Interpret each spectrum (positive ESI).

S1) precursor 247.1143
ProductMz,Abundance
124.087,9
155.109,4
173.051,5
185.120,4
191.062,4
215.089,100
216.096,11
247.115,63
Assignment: Losses from the precursor: CH4O to 215.089. It comes off at 0.7 min.

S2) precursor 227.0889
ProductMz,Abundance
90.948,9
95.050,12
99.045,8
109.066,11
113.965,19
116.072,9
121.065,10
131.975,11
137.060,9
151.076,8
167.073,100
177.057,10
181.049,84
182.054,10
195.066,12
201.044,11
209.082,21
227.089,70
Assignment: Ion formula C9H16NaO5+; adduct and structure open. Another ion of the same compound would help confirm this. Much of the strong signal is not assigned to this ion. It comes off at 0.7 min.

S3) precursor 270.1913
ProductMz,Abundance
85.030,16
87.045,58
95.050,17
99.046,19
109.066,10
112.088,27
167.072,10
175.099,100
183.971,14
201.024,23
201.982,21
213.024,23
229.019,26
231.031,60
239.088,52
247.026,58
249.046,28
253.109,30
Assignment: Tentative composition C11H28NO6+. This scan alone may not settle the call. Much of the strong signal is not assigned to this ion. It comes off at 0.7 min.

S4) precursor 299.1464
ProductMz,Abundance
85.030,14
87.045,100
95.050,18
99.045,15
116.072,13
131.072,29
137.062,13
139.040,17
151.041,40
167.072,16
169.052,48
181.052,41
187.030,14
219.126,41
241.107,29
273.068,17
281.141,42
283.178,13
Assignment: Fragments with one fitting formula: 87.045 C4H7O2+. It comes off at 0.7 min.

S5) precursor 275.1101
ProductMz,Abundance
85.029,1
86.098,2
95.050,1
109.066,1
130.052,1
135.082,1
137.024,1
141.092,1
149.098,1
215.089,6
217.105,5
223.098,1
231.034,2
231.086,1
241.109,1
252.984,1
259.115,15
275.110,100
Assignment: Losses from the precursor: C2H4O2 to 215.089. Fragments with one fitting formula: 85.029 C4H5O2+. It comes off at 0.8 min.

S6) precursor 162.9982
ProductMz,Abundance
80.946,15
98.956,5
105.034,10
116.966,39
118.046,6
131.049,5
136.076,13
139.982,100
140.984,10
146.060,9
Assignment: Likely inorganic or metal-containing ion. It comes off at 0.9 min.

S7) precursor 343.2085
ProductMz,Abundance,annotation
105.034,4,C7H5O+
125.096,5,
143.107,4,C8H15O2+
163.075,5,C10H11O2+
181.050,15,
183.099,100,C8H16NaO3+
184.103,11,
203.023,9,
327.119,4,
Assignment: Tentative composition C16H32NaO6+. It comes off at 1.0 min.

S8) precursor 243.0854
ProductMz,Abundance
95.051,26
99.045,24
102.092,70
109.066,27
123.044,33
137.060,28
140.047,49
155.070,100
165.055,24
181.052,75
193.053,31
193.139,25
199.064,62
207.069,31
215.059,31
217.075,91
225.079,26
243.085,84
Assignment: Fragments with one fitting formula: 123.044 C7H7O2+, 99.045 C5H7O2+. It comes off at 1.1 min.

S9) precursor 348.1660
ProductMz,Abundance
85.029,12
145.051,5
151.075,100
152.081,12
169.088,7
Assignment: Fragments with one fitting formula: 85.029 C4H5O2+. It comes off at 1.1 min.

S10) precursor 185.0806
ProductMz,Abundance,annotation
81.070,49,C6H9+
85.065,70,C5H9O+
95.086,54,C7H11+
97.065,51,C6H9O+
107.086,60,C8H11+
109.065,100,C7H9O+
111.081,58,C7H11O+
121.065,45,C8H9O+
123.081,61,
125.060,97,C7H9O2+
125.096,46,
128.107,98,
149.062,41,
151.077,56,
153.055,48,C8H9O3+
163.940,50,
167.107,61,
185.081,39,C9H13O4+ (precursor)
Assignment: Likely formula C9H12O4 ([M+H]+, ion C9H13O4+). It comes off at 1.2 min.

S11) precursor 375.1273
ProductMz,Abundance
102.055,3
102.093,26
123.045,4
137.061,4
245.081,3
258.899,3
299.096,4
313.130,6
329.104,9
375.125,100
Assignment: Fragments with one fitting formula: 123.045 C7H7O2+, 102.055 C4H8NO2+. It comes off at 1.2 min.

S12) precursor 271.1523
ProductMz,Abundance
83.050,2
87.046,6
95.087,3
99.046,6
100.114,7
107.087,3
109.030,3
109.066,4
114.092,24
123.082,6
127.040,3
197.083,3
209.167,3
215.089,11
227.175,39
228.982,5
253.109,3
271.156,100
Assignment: Losses from the precursor: C4H8 to 215.089. Fragments with one fitting formula: 114.092 C6H12NO+. It comes off at 1.3 min.

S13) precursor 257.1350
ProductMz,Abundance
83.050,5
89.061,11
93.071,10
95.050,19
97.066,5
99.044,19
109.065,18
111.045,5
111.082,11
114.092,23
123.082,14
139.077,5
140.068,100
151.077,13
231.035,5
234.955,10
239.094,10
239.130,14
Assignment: Not annotated. It comes off at 1.4 min.

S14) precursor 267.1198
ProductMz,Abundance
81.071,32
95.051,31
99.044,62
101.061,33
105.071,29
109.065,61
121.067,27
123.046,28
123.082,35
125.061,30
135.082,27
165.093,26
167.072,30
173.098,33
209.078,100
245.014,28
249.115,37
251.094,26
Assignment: Fragments with one fitting formula: 109.065 C7H9O+, 99.044 C5H7O2+. It comes off at 1.5 min.

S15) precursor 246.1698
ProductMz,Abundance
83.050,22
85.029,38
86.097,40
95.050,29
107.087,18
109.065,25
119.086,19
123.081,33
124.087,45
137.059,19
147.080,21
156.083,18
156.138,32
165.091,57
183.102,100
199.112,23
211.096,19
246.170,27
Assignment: Tentative composition C12H24NO4+. It comes off at 1.6 min.

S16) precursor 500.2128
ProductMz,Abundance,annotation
137.060,100,C8H9O2+
138.063,9,
Assignment: [M+NH4]+ of C23H30O11; a weak lead is COc1cc(C(CO)C(O)c2ccc(OC3OC(CO)C(O)C(O)C3O)c(OC)c2)ccc1O or something close to it. It comes off at 1.7 min.
Ranked candidates for C23H30O11 [M+NH4]+: 0.12 Hovetrichoside A, COc1cc(C(CO)C(OC2OC(CO)C(O)C(O)C2O)c2ccc(O)c(OC)c2)ccc1O; 0.11 COc1cc(C(CO)C(O)c2ccc(OC3OC(CO)C(O)C(O)C3O)c(OC)c2)ccc1O; 0.77 other

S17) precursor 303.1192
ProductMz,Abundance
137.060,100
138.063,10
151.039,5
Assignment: Candidate ion formulas, none certain: C12H19N2O7+, score 0.40. It comes off at 1.8 min.

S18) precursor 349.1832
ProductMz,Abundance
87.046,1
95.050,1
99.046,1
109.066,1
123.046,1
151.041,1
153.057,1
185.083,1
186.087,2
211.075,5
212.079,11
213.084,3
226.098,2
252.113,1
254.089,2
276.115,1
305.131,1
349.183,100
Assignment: Tentative composition C14H30NaO8+. Another ion of the same compound would help confirm this. It comes off at 1.9 min.

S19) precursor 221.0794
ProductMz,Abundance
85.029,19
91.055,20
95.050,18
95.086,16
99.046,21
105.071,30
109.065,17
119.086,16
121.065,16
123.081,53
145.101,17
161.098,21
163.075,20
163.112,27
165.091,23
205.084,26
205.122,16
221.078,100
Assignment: Likely formula C10H14O4 ([M+Na]+, ion C10H14NaO4+). It comes off at 2.0 min.

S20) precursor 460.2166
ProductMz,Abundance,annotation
81.070,15,C6H9+
84.082,10,
87.045,5,
99.046,9,
102.092,10,C5H12NO+
123.046,6,
123.117,49,C9H15+
145.050,22,C6H9O4+
202.107,99,C9H16NO4+
203.055,23,C8H11O6+
203.113,13,
260.113,100,C11H18NO6+
261.117,15,
297.149,6,C19H21O3+
298.151,5,C11H24NO8+
299.164,6,C19H23O3+
393.208,16,
460.218,92,C21H34NO10+ (precursor)
Assignment: Tentative composition C21H34NO10+. It comes off at 2.0 min.
Ranked candidates for C21H33NO10 [M+H]+: 0.11 CC1(C)CC(OC(=O)CCC(=O)O)CC(C)(C)N1CCOC(=O)CCC(=O)OCC(=O)O (in silico); 0.89 other

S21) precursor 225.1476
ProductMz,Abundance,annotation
93.070,20,C7H9+
95.050,29,C6H7O+
95.086,71,C7H11+
99.044,40,C5H7O2+
107.086,25,C8H11+
109.065,23,C7H9O+
119.086,33,C9H11+
121.101,39,
123.081,64,
140.047,42,C7H8O3+•
149.096,54,C10H13O+
155.070,97,C8H11O3+
161.132,24,C12H17+
165.127,20,C11H17O+
167.070,69,C9H11O3+
181.049,100,
207.136,44,
209.081,40,
Assignment: Likely formula C13H20O3 ([M+H]+, ion C13H21O3+). It comes off at 2.1 min.

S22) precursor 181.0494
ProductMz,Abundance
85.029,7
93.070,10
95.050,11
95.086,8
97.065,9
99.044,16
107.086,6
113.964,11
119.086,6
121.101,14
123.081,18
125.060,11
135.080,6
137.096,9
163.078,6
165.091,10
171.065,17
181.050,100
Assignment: Ion formula C9H9O4+; adduct and structure open. It comes off at 2.2 min.

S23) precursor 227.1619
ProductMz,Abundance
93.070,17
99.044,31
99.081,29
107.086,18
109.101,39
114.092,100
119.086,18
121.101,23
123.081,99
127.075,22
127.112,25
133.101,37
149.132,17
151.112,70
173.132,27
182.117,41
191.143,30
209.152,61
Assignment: Losses from the precursor: H2O to 209.152. It comes off at 2.4 min.

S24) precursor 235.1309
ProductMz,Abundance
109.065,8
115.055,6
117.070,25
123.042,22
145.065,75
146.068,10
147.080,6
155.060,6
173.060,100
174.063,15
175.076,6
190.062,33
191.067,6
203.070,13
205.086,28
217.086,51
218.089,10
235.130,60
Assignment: Fragments with one fitting formula: 109.065 C7H9O+. It comes off at 2.7 min.

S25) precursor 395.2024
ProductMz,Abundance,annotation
89.060,3,C4H9O2+
93.070,1,C7H9+
95.050,1,C6H7O+
95.086,1,C7H11+
99.045,2,C5H7O2+
107.086,1,C8H11+
109.065,1,C7H9O+
123.044,1,C7H7O2+
123.081,1,
125.096,2,
127.112,1,C8H15O+
133.086,2,C6H13O3+
135.080,1,
149.096,1,C10H13O+
167.070,1,C9H11O3+
251.125,2,C12H20NaO4+
309.167,1,C15H26NaO5+
395.204,100,C19H32NaO7+ (precursor)
Assignment: [M+Na]+ of C19H32O7; a weak lead is Megastigm-5-en-4-one 9-glucoside, CC1=C(CCC(C)OC2OC(CO)C(O)C(O)C2O)C(C)(C)CCC1=O or something close to it. Likely class: Fatty Acyls. Another ion of the same compound would help confirm this. It comes off at 2.7 min.

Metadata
Source given for the study: Homo sapiens
Mass spectrometer: Q Exactive
Preparation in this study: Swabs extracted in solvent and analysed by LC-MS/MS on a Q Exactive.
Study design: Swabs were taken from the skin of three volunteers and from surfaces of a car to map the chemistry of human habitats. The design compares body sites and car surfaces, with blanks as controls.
Area: passenger
Material: car surface swab
Study: MS Group 3 through 3
Keywords: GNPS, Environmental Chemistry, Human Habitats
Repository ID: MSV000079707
